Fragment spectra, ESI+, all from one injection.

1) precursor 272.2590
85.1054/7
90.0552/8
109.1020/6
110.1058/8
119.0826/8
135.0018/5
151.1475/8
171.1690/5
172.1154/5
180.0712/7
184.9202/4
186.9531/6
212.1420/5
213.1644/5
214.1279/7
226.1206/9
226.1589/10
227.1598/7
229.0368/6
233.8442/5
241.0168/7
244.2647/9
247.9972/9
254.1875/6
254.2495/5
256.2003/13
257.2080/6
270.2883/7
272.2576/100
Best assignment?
Ion formula C16H34NO2+; adduct and structure open. tR 4.6 min.

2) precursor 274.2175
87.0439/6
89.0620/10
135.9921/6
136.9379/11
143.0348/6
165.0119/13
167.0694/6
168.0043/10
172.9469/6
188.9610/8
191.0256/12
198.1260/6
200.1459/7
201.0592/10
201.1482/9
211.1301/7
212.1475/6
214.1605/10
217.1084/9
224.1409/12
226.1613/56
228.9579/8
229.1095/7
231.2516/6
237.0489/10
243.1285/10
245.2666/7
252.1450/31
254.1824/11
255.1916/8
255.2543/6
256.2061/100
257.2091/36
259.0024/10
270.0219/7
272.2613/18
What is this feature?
Ion formula C18H28NO+; adduct and structure open. Much of the strong signal is not assigned to this ion. tR 4.5 min.

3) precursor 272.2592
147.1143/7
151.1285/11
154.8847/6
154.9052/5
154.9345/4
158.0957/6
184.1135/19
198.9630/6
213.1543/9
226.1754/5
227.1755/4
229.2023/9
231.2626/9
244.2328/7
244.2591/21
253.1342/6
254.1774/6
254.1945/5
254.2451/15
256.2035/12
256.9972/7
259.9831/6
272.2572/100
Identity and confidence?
Tentative composition C16H34NO2+. tR 4.6 min.

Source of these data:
Source: Mus musculus
MS platform: Bruker impact HD (Q-TOF)
Preparation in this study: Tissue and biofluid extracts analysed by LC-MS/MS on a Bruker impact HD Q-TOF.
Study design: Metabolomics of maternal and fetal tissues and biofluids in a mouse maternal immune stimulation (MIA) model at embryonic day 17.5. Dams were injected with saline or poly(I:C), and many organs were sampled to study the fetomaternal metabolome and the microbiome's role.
Treatment: saline (vehicle control)
Material: maternal brain
Time: embryonic day 17.5
Title: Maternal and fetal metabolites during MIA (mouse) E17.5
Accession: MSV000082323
